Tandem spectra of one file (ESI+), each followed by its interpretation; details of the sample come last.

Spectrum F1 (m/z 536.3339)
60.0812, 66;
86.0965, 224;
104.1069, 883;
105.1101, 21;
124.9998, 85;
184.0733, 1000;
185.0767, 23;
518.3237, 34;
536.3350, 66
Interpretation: A weak lead: LPC 18:2;O, C26H50NO8P, [M+H]+. Retention time: 4.8 min.
Peaks: 60.0812 C3H10N+; 86.0965 C5H12N+; 104.1069 C5H14NO+; 124.9998 C2H6O4P+; 184.0733 C5H15NO4P+; 536.3350 precursor

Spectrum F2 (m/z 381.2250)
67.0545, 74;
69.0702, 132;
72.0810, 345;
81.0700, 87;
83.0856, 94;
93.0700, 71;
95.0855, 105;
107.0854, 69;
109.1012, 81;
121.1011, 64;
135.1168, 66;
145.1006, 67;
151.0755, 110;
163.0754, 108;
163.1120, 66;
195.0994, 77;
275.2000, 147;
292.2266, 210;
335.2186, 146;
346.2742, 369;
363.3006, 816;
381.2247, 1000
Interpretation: Tentative composition C19H34NaO6+. Another ion of the same compound would help confirm this. Retention time: 4.9 min.

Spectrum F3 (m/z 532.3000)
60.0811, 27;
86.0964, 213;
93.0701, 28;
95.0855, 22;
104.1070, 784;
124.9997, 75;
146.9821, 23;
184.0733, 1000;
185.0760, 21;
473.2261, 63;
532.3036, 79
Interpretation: A weak lead: PC 18:3, C26H46NO8P, [M+H]+. Retention time: 4.8 min.
Peaks: 86.0964 C5H12N+; 104.1070 C5H14NO+; 124.9997 C2H6O4P+; 184.0733 C5H15NO4P+; 532.3036 precursor

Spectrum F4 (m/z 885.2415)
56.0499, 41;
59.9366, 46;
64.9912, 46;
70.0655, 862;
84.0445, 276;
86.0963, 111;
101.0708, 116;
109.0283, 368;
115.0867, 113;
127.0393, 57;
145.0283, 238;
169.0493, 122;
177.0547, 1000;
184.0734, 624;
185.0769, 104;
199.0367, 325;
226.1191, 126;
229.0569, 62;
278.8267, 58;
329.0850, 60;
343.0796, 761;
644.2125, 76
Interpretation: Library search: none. No confident formula. Fragments with one fitting formula: 127.0393 C6H7O3+, 115.0867 C5H11N2O+, 109.0283 C6H5O2+, 101.0708 C4H9N2O+, 86.0963 C5H12N+, 84.0445 C4H6NO+, 70.0655 C4H8N+. Often a marker: 84.0445 (glutamate or glutamine fragment), 70.0655 (proline immonium); isomers are possible. Retention time: 4.8 min.

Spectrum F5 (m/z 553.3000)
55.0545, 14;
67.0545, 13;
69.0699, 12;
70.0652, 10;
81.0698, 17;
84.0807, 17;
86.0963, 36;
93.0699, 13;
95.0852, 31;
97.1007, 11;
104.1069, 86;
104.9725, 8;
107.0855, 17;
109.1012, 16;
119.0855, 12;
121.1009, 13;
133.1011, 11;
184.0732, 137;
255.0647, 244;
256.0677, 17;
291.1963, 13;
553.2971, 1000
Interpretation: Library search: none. No confident formula. Fragments with one fitting formula: 121.1009 C9H13+, 119.0855 C9H11+, 109.1012 C8H13+, 107.0855 C8H11+, 104.1069 C5H14NO+, 95.0852 C7H11+, 93.0699 C7H9+, 86.0963 C5H12N+, 84.0807 C5H10N+, 81.0698 C6H9+, 67.0545 C5H7+, 55.0545 C4H7+. Often a marker: 104.1069 (choline); isomers are possible. Retention time: 5.0 min.

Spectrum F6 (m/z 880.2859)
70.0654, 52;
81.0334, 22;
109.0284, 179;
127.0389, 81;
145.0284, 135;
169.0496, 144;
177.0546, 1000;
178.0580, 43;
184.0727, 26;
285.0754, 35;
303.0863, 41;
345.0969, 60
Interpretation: Tentatively COc1cc(C=CC(=O)OCC2OC(COC(C)=O)(OC3OC(COC(C)=O)C(O)C(OC(C)=O)C3OC(C)=O)C(OC(=O)C=Cc3ccc(O)c(OC)c3)C2O)ccc1O or a related isomer (C40H46O21, [M+NH4]+). Class: Carboxylic acids and derivatives. Retention time: 4.8 min.
Ranked candidates for C40H46O21 [M+NH4]+: COc1cc(C=CC(=O)OCC2OC(COC(C)=O)(OC3OC(COC(C)=O)C(OC(C)=O)C(O)C3OC(C)=O)C(OC(=O)C=Cc3ccc(O)c(OC)c3)C2O)ccc1O 0.30; COc1cc(C=CC(=O)OCC2OC(COC(C)=O)(OC3OC(COC(C)=O)C(O)C(OC(C)=O)C3OC(C)=O)C(OC(=O)C=Cc3ccc(O)c(OC)c3)C2O)ccc1O 0.19; COc1cc(C=CC(=O)OCC2OC(COC(C)=O)(OC3OC(COC(C)=O)C(OC(C)=O)C(OC(C)=O)C3O)C(OC(=O)C=Cc3ccc(O)c(OC)c3)C2O)ccc1O 0.09; other 0.42
Peaks: 109.0284 C6H5O2+; 127.0389 C6H7O3+; 145.0284 C9H5O2+; 169.0496 C8H9O4+; 177.0546 C10H9O3+; 303.0863 C16H15O6+; 345.0969 C18H17O7+

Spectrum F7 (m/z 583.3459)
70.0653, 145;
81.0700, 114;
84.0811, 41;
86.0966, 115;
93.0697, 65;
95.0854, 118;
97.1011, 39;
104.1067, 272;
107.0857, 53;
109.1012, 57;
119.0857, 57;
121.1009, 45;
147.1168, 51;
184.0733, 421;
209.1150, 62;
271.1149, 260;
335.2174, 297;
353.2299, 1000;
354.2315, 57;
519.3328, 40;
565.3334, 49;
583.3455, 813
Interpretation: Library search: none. No confident formula. Fragments with one fitting formula: 147.1168 C11H15+, 119.0857 C9H11+, 109.1012 C8H13+, 107.0857 C8H11+, 104.1067 C5H14NO+, 95.0854 C7H11+, 93.0697 C7H9+, 86.0966 C5H12N+, 81.0700 C6H9+, 70.0653 C4H8N+. Often a marker: 104.1067 (choline); isomers are possible. Retention time: 4.9 min.

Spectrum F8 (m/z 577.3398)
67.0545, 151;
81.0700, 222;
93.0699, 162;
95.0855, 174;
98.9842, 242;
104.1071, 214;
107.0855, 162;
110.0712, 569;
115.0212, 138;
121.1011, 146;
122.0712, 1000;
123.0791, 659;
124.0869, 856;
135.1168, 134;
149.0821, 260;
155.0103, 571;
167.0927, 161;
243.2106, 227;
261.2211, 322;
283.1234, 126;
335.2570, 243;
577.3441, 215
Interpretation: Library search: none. No confident formula. Fragments with one fitting formula: 167.0927 C7H11N4O+, 149.0821 C7H9N4+, 135.1168 C10H15+, 124.0869 C6H10N3+, 122.0712 C6H8N3+, 121.1011 C9H13+, 110.0712 C5H8N3+, 107.0855 C8H11+, 104.1071 C5H14NO+, 95.0855 C7H11+, 93.0699 C7H9+, 81.0700 C6H9+, 67.0545 C5H7+. Often a marker: 110.0712 (histidine immonium), 104.1071 (choline); isomers are possible. Retention time: 4.8 min.

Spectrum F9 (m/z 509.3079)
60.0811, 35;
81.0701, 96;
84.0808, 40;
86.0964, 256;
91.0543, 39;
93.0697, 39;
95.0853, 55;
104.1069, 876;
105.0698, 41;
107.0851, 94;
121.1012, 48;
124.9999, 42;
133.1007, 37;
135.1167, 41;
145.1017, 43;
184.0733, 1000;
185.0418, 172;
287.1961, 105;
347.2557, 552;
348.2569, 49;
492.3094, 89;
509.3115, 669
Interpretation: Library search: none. No confident formula. Precursor loses C6H10O5 to 347.2557. Fragments with one fitting formula: 107.0851 C8H11+, 104.1069 C5H14NO+, 95.0853 C7H11+, 86.0964 C5H12N+, 81.0701 C6H9+. Often a marker: 104.1069 (choline); isomers are possible. Retention time: 4.9 min.

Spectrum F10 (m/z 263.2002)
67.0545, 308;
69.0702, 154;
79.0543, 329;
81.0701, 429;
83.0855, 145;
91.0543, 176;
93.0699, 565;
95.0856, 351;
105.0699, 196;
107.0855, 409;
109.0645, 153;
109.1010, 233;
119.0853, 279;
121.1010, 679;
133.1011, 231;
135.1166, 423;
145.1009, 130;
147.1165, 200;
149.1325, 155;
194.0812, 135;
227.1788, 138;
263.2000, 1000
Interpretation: A weak lead: FA 17:3;O, C17H28O3, [M+H-H2O]+. Retention time: 4.9 min.
Peaks: 67.0545 C5H7+; 69.0702 C5H9+; 79.0543 C6H7+; 81.0701 C6H9+; 83.0855 C6H11+; 91.0543 C7H7+; 93.0699 C7H9+; 95.0856 C7H11+; 105.0699 C8H9+; 107.0855 C8H11+; 109.0645 C7H9O+; 109.1010 C8H13+; 119.0853 C9H11+; 121.1010 C9H13+; 133.1011 C10H13+; 135.1166 C10H15+; 145.1009 C11H13+; 147.1165 C11H15+; 149.1325 C11H17+; 227.1788 C17H23+ (loss of 2 H2O); 263.2000 precursor

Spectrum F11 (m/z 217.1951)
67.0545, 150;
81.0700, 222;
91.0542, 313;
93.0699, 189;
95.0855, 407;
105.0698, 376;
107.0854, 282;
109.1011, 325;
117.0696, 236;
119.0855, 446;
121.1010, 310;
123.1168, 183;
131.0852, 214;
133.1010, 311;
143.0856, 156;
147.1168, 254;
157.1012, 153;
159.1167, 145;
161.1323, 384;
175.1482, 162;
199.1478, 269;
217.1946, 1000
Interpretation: Possibly a dimer of the ion at 109.1011. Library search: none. No confident formula. Precursor loses C3H6 to 175.1482, C4H8 to 161.1323. Fragments with one fitting formula: 161.1323 C12H17+, 159.1167 C12H15+, 147.1168 C11H15+, 133.1010 C10H13+, 131.0852 C10H11+, 123.1168 C9H15+, 121.1010 C9H13+, 119.0855 C9H11+, 117.0696 C9H9+, 109.1011 C8H13+, 107.0854 C8H11+, 105.0698 C8H9+, 95.0855 C7H11+, 93.0699 C7H9+, 91.0542 C7H7+, 81.0700 C6H9+, 67.0545 C5H7+. Often a marker: 91.0542 (benzyl or tropylium); isomers are possible. Retention time: 4.9 min.

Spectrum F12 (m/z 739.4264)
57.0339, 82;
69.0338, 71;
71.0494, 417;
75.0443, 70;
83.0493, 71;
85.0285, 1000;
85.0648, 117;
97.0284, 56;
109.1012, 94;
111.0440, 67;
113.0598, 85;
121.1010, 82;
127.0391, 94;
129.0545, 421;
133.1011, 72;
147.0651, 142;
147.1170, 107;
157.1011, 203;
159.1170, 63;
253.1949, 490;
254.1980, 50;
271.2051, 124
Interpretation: Tentatively CC1OC(OC2C(OC3CCC4(C)C(=CCC5C4CCC4(C)C5CC5OC6(CCC(CO)CO6)C(C)C54)C3)OC(CO)C(O)C2O)C(O)C(O)C1O or a related isomer (C39H62O13, [M+H]+). Retention time: 4.8 min.
Peaks: 57.0339 C3H5O+; 69.0338 C4H5O+; 71.0494 C4H7O+; 75.0443 C3H7O2+; 83.0493 C5H7O+; 85.0285 C4H5O2+; 85.0648 C5H9O+; 97.0284 C5H5O2+; 109.1012 C8H13+; 111.0440 C6H7O2+; 113.0598 C6H9O2+; 121.1010 C9H13+; 127.0391 C6H7O3+; 129.0545 C6H9O3+; 133.1011 C10H13+; 147.0651 C6H11O4+; 147.1170 C11H15+; 157.1011 C12H13+; 159.1170 C12H15+; 253.1949 C19H25+; 271.2051 C19H27O+

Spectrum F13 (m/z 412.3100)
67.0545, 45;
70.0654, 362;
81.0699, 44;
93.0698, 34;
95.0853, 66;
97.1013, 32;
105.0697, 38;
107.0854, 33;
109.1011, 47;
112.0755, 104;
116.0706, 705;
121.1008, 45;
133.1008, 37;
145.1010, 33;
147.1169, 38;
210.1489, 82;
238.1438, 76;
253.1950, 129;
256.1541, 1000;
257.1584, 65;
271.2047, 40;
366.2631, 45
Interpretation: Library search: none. No confident formula. Fragments with one fitting formula: 116.0706 C5H10NO2+, 112.0755 C6H10NO+, 95.0853 C7H11+, 70.0654 C4H8N+. Often a marker: 70.0654 (proline immonium); isomers are possible. Retention time: 4.9 min.

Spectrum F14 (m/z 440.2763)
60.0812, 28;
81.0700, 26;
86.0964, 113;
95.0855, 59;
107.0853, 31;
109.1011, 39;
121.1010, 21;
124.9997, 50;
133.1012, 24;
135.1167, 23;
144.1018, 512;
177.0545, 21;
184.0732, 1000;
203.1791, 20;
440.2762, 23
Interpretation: A weak lead: LPC 12:0 or its isomer PC O-12:0, C20H42NO7P, [M+H]+. Retention time: 4.9 min.
Peaks: 86.0964 C5H12N+; 95.0855 C7H11+; 124.9997 C2H6O4P+; 144.1018 C7H14NO2+; 184.0732 C5H15NO4P+; 440.2762 precursor

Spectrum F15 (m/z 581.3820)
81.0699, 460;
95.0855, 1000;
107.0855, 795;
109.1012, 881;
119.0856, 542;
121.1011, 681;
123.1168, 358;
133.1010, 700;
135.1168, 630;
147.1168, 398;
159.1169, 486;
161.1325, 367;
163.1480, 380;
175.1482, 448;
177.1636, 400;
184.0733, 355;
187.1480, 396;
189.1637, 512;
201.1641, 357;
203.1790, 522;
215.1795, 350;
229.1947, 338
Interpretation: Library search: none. No confident formula. Fragments with one fitting formula: 163.1480 C12H19+, 161.1325 C12H17+, 159.1169 C12H15+, 147.1168 C11H15+, 135.1168 C10H15+, 133.1010 C10H13+, 123.1168 C9H15+, 121.1011 C9H13+, 119.0856 C9H11+, 109.1012 C8H13+, 107.0855 C8H11+, 95.0855 C7H11+, 81.0699 C6H9+. Retention time: 5.0 min.

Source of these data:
Source given for the study: C57BL/6N
Acquired on: Q Exactive
Extract: methanol-water (1:1)
Latitude and longitude as deposited: 42.06 N, 87.67 W
Time: pre sleep deprivation
Material: control food
Method: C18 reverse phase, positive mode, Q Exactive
Project: ONR Primary - Stool
Accession: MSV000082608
